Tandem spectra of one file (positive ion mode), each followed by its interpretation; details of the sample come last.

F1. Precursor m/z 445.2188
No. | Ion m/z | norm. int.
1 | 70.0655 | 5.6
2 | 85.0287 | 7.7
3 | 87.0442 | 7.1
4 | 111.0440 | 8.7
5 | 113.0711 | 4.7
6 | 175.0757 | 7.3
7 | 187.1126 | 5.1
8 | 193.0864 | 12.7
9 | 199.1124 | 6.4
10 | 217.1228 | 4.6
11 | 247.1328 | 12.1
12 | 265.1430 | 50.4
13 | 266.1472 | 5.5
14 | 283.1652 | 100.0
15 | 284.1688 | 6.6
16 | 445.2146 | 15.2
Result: Tentative formulas, best first: C20H33N2O9+ 0.10. Fragments with one fitting formula: 111.0440 C6H7O2+, 87.0442 C4H7O2+, 85.0287 C4H5O2+, 70.0655 C4H8N+. Elutes at 152 s.

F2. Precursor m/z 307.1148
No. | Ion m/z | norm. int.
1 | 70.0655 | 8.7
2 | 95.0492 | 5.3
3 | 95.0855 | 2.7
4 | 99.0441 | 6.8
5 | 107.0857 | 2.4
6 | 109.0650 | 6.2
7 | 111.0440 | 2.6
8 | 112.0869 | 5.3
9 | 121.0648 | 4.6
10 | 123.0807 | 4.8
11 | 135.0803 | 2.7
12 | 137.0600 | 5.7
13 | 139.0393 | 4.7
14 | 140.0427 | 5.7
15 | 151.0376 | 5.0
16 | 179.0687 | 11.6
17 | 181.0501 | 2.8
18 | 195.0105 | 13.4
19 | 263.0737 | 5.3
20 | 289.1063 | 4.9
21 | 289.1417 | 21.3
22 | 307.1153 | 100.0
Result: Fragments with one fitting formula: 139.0393 C7H7O3+, 137.0600 C8H9O2+, 135.0803 C9H11O+, 123.0807 C8H11O+, 121.0648 C8H9O+, 112.0869 C5H10N3+, 111.0440 C6H7O2+, 109.0650 C7H9O+, 107.0857 C8H11+, 99.0441 C5H7O2+, 95.0855 C7H11+, 95.0492 C6H7O+, 70.0655 C4H8N+. Often a marker: 70.0655 (proline immonium); isomers are possible. Elutes at 153 s.

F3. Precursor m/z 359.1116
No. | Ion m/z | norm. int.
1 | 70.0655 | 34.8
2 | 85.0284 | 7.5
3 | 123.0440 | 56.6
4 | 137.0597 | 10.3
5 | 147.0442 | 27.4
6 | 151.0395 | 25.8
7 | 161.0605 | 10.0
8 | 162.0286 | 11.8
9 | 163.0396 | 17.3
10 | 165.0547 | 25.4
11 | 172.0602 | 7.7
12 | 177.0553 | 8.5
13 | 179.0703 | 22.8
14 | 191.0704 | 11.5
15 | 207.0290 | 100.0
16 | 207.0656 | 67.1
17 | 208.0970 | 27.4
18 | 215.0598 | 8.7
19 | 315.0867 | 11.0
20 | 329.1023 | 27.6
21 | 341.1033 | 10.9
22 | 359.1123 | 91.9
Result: Precursor loses CH2O to 329.1023. Fragments with one fitting formula: 123.0440 C7H7O2+, 85.0284 C4H5O2+, 70.0655 C4H8N+. Often a marker: 70.0655 (proline immonium); isomers are possible. Elutes at 153 s.

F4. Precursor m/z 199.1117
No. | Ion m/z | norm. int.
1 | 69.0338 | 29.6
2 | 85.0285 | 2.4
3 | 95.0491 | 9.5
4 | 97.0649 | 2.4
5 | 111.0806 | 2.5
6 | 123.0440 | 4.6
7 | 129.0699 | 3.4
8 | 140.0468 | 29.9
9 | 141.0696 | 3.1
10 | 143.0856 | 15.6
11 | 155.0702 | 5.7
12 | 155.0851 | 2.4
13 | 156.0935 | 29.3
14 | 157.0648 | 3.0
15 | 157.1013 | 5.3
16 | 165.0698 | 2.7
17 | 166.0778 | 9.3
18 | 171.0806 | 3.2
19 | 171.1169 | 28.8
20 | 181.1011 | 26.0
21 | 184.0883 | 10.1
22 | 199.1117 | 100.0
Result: The ion is C14H15O+. Confidence 1.00. Elutes at 154 s.
Annotated peaks: 199.1117 = C14H15O+ precursor; 184.0883 = C13H12O+•; 181.1011 = C14H13+ (H2O lost); 171.1169 = C13H15+ (CO lost); 171.0806 = C12H11O+ (C2H4 lost); 166.0778 = C13H10+•; 165.0698 = C13H9+ (CH6O lost); 157.1013 = C12H13+ (C2H2O lost); 157.0648 = C11H9O+ (C3H6 lost); 156.0935 = C12H12+•; 155.0851 = C12H11+ (C2H4O lost); 143.0856 = C11H11+ (C3H4O lost); 141.0696 = C11H9+ (C3H6O lost); 129.0699 = C10H9+ (C4H6O lost); 111.0806 = C7H11O+ (C7H4 lost); 97.0649 = C6H9O+; 95.0491 = C6H7O+; 69.0338 = C4H5O+

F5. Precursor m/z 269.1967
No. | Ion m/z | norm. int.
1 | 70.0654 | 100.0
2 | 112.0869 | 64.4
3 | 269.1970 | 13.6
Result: Tentative composition C13H25N4O2+. Confidence 0.71. Elutes at 154 s.
Annotated peaks: 269.1970 = C13H25N4O2+ precursor; 112.0869 = C5H10N3+; 70.0654 = C4H8N+

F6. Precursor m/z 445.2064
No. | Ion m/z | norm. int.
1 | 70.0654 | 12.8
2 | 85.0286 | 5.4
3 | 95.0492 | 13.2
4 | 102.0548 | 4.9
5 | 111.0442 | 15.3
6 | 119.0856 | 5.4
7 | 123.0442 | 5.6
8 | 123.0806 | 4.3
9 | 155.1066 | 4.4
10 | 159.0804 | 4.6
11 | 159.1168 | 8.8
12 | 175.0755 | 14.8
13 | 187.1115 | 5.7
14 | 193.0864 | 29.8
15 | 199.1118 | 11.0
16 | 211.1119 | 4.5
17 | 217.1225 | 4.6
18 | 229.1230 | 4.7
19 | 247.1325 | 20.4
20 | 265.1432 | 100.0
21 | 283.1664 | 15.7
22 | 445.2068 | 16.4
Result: Precursor loses C6H12O6 to 265.1432. Fragments with one fitting formula: 159.1168 C12H15+, 123.0442 C7H7O2+, 119.0856 C9H11+, 111.0442 C6H7O2+, 95.0492 C6H7O+, 85.0286 C4H5O2+, 70.0654 C4H8N+. Elutes at 154 s.

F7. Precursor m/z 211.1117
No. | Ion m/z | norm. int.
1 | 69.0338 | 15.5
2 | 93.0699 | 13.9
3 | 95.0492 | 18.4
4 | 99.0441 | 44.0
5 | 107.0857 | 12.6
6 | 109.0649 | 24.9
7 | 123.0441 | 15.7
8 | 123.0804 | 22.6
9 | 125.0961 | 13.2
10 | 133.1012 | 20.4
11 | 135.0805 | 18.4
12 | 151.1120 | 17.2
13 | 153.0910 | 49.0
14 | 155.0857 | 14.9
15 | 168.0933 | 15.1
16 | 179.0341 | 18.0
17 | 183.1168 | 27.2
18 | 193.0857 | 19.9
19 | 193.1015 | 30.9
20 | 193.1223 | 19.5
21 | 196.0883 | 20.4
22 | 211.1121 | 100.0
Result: The ion is C15H15O+. A better scan would help confirm this. Confidence 0.97. Elutes at 154 s.
Annotated peaks: 211.1121 = C15H15O+ precursor; 196.0883 = C14H12O+•; 193.1015 = C15H13+ (H2O lost); 183.1168 = C14H15+ (CO lost); 168.0933 = C13H12+•; 155.0857 = C12H11+ (C3H4O lost); 135.0805 = C9H11O+ (C6H4 lost); 123.0804 = C8H11O+ (C7H4 lost); 109.0649 = C7H9O+; 107.0857 = C8H11+; 95.0492 = C6H7O+; 93.0699 = C7H9+; 69.0338 = C4H5O+

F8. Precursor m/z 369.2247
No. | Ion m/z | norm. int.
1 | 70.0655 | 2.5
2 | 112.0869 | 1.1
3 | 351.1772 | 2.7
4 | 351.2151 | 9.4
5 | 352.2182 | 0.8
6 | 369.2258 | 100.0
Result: Tentative formulas, best first: C16H29N6O4+ 0.51. If right, neutral C16H28N6O4, [M+H]+. If C16H29N6O4+: peaks explained: 351.2151 C16H27N6O3+, 112.0869 C5H10N3+, 70.0655 C4H8N+. Precursor loses H2O to 351.2151. Elutes at 155 s.

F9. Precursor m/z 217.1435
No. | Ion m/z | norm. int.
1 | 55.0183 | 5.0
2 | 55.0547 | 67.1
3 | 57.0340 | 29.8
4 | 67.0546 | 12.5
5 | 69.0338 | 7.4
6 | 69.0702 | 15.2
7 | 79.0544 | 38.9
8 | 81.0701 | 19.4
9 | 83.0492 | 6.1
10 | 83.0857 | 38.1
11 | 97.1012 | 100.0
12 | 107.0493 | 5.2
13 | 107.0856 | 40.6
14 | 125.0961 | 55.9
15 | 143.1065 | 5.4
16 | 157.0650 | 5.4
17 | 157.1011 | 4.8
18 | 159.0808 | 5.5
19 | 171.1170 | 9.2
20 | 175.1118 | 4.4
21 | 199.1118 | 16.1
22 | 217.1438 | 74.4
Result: Tentatively the lipid MG 8:0;O (C11H22O5, [M+H-H2O]+). Confidence 0.77. Elutes at 156 s.
Annotated peaks: 217.1438 = C11H21O4+ precursor; 143.1065 = C8H15O2+ (C3H6O2 lost); 125.0961 = C8H13O+ (C3H8O3 lost); 107.0856 = C8H11+; 107.0493 = C7H7O+; 97.1012 = C7H13+; 83.0857 = C6H11+; 83.0492 = C5H7O+; 81.0701 = C6H9+; 79.0544 = C6H7+; 69.0702 = C5H9+; 69.0338 = C4H5O+; 67.0546 = C5H7+; 57.0340 = C3H5O+; 55.0547 = C4H7+; 55.0183 = C3H3O+

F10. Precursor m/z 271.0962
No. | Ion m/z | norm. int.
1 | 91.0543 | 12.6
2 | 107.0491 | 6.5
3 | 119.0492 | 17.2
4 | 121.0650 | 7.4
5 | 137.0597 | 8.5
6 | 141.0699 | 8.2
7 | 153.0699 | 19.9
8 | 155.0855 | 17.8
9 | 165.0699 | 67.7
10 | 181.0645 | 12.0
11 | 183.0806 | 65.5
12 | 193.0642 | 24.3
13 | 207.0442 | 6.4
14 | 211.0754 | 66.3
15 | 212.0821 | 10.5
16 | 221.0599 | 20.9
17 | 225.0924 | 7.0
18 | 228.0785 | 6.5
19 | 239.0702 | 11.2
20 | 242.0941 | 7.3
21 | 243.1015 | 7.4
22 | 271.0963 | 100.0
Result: [M+H]+ of C16H14O4; a weak lead is COc1cc(C=Cc2ccc(O)c(C=O)c2)ccc1O or something close to it. Class: Stilbenes. Confidence 0.50. Elutes at 157 s.
Structure candidates for C16H14O4 [M+H]+, most likely first: COc1cc(C=Cc2ccc(O)c(C=O)c2)ccc1O (12%); COc1cc(C=Cc2ccc(O)cc2)cc(C=O)c1O (in silico) (5%); none of these (83%)
Annotated peaks: 271.0963 = C16H15O4+ precursor; 243.1015 = C15H15O3+ (CO lost); 242.0941 = C15H14O3+•; 239.0702 = C15H11O3+ (CH4O lost); 221.0599 = C15H9O2+ (CH6O2 lost); 211.0754 = C14H11O2+ (C2H4O2 lost); 193.0642 = C14H9O+ (C2H6O3 lost); 183.0806 = C13H11O+ (C3H4O3 lost); 181.0645 = C13H9O+ (C3H6O3 lost); 165.0699 = C13H9+; 155.0855 = C12H11+; 153.0699 = C12H9+; 141.0699 = C11H9+; 137.0597 = C8H9O2+; 121.0650 = C8H9O+; 119.0492 = C8H7O+; 107.0491 = C7H7O+; 91.0543 = C7H7+

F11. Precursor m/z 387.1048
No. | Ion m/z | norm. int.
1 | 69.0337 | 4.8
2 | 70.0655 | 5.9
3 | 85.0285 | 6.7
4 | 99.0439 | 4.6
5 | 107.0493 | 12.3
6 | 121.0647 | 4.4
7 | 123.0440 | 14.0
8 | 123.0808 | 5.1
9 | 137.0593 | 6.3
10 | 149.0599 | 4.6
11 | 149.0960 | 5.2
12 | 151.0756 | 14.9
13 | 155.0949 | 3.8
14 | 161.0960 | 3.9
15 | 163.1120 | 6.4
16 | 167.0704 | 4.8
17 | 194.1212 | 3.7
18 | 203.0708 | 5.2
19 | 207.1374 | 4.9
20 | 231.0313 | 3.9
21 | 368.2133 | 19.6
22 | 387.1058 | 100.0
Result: Fragments with one fitting formula: 163.1120 C11H15O+, 151.0756 C9H11O2+, 149.0960 C10H13O+, 123.0808 C8H11O+, 123.0440 C7H7O2+, 121.0647 C8H9O+, 107.0493 C7H7O+, 99.0439 C5H7O2+, 85.0285 C4H5O2+, 70.0655 C4H8N+, 69.0337 C4H5O+. Often a marker: 70.0655 (proline immonium); isomers are possible. Elutes at 157 s.

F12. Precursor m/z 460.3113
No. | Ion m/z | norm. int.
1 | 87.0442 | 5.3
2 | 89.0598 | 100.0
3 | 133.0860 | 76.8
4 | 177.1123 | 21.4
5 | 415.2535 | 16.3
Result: [M+NH4]+ of C20H42O10; best candidate, uncertain: PEG-10EO, CCOCCOCCOCCOCCOCCOCCOCCOCCOCCO. Class: Organooxygen compounds. Confidence 0.55. Elutes at 158 s.
Structure candidates for C20H42O10 [M+NH4]+, most likely first: PEG-10EO, CCOCCOCCOCCOCCOCCOCCOCCOCCOCCO (55%); none of these (45%)
Annotated peaks: 415.2535 = C18H39O10+ (C2H7N lost); 177.1123 = C8H17O4+; 133.0860 = C6H13O3+; 89.0598 = C4H9O2+; 87.0442 = C4H7O2+

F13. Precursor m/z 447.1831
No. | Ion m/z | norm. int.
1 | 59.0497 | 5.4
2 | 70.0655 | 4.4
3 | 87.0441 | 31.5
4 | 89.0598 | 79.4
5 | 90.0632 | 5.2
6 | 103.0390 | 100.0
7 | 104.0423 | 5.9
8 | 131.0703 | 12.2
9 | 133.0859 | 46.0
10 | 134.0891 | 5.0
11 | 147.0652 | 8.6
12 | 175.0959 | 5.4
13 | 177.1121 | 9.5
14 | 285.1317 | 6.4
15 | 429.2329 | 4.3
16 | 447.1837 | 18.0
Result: C18H32NaO11+; most likely C18H32O11 as [M+Na]+. No structure assigned. A better scan would help confirm this. Confidence 0.82. Elutes at 158 s.
Annotated peaks: 447.1837 = C18H32NaO11+ precursor; 285.1317 = C12H22NaO6+; 177.1121 = C8H17O4+; 175.0959 = C8H15O4+; 147.0652 = C6H11O4+; 133.0859 = C6H13O3+; 131.0703 = C6H11O3+; 103.0390 = C4H7O3+; 89.0598 = C4H9O2+; 87.0441 = C4H7O2+; 59.0497 = C3H7O+

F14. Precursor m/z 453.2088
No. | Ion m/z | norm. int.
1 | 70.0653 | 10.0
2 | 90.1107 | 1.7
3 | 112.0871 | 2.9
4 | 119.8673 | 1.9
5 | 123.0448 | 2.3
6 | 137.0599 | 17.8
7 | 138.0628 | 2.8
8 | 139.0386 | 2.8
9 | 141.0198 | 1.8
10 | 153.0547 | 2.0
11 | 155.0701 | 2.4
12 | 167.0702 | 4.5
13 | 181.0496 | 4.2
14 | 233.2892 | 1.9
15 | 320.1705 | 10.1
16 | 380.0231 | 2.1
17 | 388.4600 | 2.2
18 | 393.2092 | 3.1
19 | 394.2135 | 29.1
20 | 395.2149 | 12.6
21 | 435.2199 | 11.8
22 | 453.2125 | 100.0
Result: Fragments with one fitting formula: 155.0701 C8H11O3+, 153.0547 C8H9O3+, 123.0448 C7H7O2+, 112.0871 C5H10N3+, 70.0653 C4H8N+. Often a marker: 70.0653 (proline immonium); isomers are possible. Elutes at 158 s.

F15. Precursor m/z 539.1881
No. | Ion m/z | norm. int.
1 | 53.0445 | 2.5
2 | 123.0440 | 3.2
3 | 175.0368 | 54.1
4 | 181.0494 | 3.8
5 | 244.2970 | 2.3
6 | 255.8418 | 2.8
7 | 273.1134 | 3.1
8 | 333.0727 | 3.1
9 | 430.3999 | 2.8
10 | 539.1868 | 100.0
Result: Tentative formulas, best first: C27H32NaO10+ 0.59. If right, neutral C27H32O10, [M+Na]+. If C27H32NaO10+: fragment formulas: 333.0727 C18H14NaO5+, 273.1134 C16H17O4+, 181.0494 C9H9O4+, 175.0368 C8H8NaO3+, 123.0440 C7H7O2+. Elutes at 159 s.

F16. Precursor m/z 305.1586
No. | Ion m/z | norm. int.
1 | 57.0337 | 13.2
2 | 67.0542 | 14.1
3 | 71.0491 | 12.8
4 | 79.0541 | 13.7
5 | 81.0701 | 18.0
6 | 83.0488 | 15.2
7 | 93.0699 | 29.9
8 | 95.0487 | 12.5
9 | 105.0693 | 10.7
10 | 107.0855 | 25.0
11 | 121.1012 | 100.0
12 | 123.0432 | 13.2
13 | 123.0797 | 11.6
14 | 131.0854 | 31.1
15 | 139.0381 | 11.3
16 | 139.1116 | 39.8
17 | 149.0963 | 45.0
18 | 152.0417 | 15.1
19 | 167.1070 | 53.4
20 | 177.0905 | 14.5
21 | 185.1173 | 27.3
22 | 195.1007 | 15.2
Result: C14H25O7+; most likely C14H24O7 as [M+H]+. No structure assigned. Confidence 0.79. Elutes at 160 s.
Annotated peaks: 185.1173 = C10H17O3+; 177.0905 = C11H13O2+; 167.1070 = C10H15O2+; 149.0963 = C10H13O+; 139.1116 = C9H15O+; 139.0381 = C7H7O3+; 131.0854 = C10H11+; 123.0797 = C8H11O+; 123.0432 = C7H7O2+; 121.1012 = C9H13+; 107.0855 = C8H11+; 105.0693 = C8H9+; 95.0487 = C6H7O+; 93.0699 = C7H9+; 83.0488 = C5H7O+; 81.0701 = C6H9+; 79.0541 = C6H7+; 71.0491 = C4H7O+; 67.0542 = C5H7+; 57.0337 = C3H5O+

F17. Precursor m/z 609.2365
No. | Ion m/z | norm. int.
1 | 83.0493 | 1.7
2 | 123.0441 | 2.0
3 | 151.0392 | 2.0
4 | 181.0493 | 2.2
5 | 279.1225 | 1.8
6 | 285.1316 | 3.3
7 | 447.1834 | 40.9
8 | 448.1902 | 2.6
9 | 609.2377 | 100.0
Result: Tentative composition C24H42NaO16+. A better scan would help confirm this. Confidence 0.77. Elutes at 160 s.
Annotated peaks: 609.2377 = C24H42NaO16+ precursor; 447.1834 = C18H32NaO11+; 285.1316 = C12H22NaO6+; 279.1225 = C15H19O5+; 181.0493 = C9H9O4+; 151.0392 = C8H7O3+; 123.0441 = C7H7O2+; 83.0493 = C5H7O+

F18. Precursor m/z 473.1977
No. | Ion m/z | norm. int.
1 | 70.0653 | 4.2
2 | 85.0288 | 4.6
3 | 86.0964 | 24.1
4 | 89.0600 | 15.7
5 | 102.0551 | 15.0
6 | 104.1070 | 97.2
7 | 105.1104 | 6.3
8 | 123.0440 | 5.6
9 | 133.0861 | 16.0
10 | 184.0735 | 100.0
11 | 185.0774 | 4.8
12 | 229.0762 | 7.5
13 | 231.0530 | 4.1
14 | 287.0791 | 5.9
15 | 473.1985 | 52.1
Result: Fragments with one fitting formula: 133.0861 C6H13O3+, 123.0440 C7H7O2+, 104.1070 C5H14NO+, 102.0551 C4H8NO2+, 89.0600 C4H9O2+, 86.0964 C5H12N+. Often a marker: 133.0861 (polyethylene glycol unit), 104.1070 (choline), 89.0600 (polyethylene glycol unit); isomers are possible. Elutes at 160 s.

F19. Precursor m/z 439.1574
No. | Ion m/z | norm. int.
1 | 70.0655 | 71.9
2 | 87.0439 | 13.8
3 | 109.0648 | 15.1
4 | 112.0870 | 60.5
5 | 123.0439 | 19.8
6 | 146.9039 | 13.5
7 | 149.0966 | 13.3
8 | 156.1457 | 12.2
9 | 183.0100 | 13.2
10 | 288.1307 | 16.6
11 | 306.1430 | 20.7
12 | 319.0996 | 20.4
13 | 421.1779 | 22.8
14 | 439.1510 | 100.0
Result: Fragments with one fitting formula: 149.0966 C10H13O+, 123.0439 C7H7O2+, 112.0870 C5H10N3+, 109.0648 C7H9O+, 87.0439 C4H7O2+, 70.0655 C4H8N+. Often a marker: 70.0655 (proline immonium); isomers are possible. Elutes at 161 s.

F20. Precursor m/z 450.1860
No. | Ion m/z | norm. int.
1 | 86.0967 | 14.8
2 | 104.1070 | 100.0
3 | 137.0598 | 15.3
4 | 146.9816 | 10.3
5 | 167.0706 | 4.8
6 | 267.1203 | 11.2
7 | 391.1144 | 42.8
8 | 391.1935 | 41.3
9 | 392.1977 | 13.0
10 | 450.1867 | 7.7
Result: Likely the lipid LPC 9:1;O2 (C17H34NO9P, [M+Na]+). Confidence 0.89. Elutes at 161 s.
Annotated peaks: 450.1867 = C17H34NNaO9P+ precursor; 391.1144 = C14H25NaO9P+ (C3H9N lost); 267.1203 = C12H20NaO5+; 167.0706 = C9H11O3+; 146.9816 = C2H5NaO4P+; 137.0598 = C8H9O2+; 104.1070 = C5H14NO+; 86.0967 = C5H12N+

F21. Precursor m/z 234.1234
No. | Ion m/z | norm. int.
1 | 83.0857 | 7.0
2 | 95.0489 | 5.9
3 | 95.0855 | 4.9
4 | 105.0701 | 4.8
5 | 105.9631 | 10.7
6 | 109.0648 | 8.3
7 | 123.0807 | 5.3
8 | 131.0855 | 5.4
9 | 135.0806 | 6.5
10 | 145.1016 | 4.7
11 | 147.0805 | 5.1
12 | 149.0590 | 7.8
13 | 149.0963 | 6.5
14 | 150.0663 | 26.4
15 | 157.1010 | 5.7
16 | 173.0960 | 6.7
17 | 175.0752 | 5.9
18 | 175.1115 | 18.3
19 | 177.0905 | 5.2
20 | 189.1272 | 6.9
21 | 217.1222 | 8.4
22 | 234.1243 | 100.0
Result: Fragments with one fitting formula: 157.1010 C12H13+, 149.0963 C10H13O+, 135.0806 C9H11O+, 131.0855 C10H11+, 123.0807 C8H11O+, 109.0648 C7H9O+, 105.0701 C8H9+, 95.0855 C7H11+, 95.0489 C6H7O+, 83.0857 C6H11+. Elutes at 161 s.

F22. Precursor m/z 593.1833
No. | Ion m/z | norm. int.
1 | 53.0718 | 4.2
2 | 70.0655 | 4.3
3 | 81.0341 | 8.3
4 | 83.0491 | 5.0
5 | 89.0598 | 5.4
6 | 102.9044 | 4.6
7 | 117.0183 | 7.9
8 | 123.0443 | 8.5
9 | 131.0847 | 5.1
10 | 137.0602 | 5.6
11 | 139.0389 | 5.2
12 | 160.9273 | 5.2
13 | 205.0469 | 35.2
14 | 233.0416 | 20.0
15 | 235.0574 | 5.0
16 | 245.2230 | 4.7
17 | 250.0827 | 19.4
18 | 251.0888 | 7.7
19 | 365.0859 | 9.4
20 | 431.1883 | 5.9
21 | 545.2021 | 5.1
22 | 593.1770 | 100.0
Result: Fragments with one fitting formula: 139.0389 C7H7O3+, 137.0602 C8H9O2+, 123.0443 C7H7O2+, 117.0183 C4H5O4+, 89.0598 C4H9O2+, 83.0491 C5H7O+, 81.0341 C5H5O+, 70.0655 C4H8N+. Often a marker: 89.0598 (polyethylene glycol unit); isomers are possible. Elutes at 161 s.

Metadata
Acquired on: Q Exactive
Run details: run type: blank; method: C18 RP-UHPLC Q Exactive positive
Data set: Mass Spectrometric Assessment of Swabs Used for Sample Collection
Keywords: Swab, metabolomics, GNPS, feces
